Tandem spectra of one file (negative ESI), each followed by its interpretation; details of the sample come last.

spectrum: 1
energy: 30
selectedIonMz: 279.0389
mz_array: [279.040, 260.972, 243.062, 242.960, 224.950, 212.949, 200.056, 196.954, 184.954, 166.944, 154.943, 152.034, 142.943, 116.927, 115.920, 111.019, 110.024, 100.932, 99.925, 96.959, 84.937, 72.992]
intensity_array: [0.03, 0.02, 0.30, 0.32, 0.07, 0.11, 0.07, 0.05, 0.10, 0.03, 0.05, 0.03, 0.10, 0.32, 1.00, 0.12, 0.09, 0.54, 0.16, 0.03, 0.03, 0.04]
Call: Reads as inorganic or metal-containing ion. Confidence 0.80. Eluted at 24 s.

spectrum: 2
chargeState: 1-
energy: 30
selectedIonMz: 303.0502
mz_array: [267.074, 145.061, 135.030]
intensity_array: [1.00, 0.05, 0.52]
annotation: ["C10H11N4O5- (loss of HCl)", "C5H9N2O3-", "C4H7O5-"]
Call: Ion formula probably C10H12ClN4O5-. Confidence 0.51. Eluted at 24 s.
Possible structures for C10H12N4O5 [M+Cl]- (probability): Inosine, O=c1nc[nH]c2c1ncn2C1OC(CO)C(O)C1O: 0.30; Allopurinol riboside, OCC1OC(n2ncc3c(O)ncnc32)C(O)C1O: 0.03; none of these: 0.67

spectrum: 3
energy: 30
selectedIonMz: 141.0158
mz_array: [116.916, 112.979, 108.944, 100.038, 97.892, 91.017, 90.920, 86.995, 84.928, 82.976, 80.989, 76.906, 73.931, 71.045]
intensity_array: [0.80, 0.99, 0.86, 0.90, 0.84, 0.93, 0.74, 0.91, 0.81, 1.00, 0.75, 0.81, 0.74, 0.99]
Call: Reads as inorganic or metal-containing ion. Confidence 0.65. Eluted at 25 s.

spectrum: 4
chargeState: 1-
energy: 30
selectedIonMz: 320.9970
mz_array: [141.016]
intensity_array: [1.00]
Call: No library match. Formula: undetermined. Eluted at 26 s.

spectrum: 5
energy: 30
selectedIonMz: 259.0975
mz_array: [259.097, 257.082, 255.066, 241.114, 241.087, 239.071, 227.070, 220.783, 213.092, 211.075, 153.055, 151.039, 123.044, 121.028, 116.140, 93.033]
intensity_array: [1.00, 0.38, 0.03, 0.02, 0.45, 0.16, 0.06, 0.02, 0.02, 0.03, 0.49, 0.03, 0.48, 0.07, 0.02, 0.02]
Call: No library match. Formula: undetermined. Neutral losses: H2O to 241.087, CH4O to 227.070. Eluted at 27 s.

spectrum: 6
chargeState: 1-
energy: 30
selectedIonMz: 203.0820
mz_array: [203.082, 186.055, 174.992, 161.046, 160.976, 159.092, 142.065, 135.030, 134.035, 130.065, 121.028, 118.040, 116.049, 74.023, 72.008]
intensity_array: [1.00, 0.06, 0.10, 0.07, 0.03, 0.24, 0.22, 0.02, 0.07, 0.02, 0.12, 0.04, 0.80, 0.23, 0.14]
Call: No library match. Formula: undetermined. Neutral losses: CO2 to 159.092. Eluted at 27 s.

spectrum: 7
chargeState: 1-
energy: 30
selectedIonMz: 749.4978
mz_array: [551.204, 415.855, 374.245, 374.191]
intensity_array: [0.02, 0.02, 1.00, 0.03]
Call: Possibly a dimer of the ion at 374.245. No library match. Tentative formulas, best first: C41H69N2O10- (score 0.13, explains 70%). Eluted at 40 s.

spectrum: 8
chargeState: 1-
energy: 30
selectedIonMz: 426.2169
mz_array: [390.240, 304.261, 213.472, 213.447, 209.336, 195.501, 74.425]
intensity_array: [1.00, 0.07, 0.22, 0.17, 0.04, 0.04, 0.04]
annotation: ["C21H32N3O4- (loss of HCl)", null, null, null, null, null, null]
Call: Likely formula C21H33N3O4 ([M+Cl]-, ion C21H33ClN3O4-). Another ion of the same compound would help confirm this. Confidence 0.85. Eluted at 44 s.

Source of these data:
Organism or sample type: Homo sapiens
Instrument: Thermo Q Exactive HF hybrid Orbitrap
Genotype: HADHA mutant
Time: 6 days
Treatment: fatty acid supplementation
Method: reversed phase C18, negative mode
Mass range: lowmz
Material: iPSC-derived cardiomyocytes
Study: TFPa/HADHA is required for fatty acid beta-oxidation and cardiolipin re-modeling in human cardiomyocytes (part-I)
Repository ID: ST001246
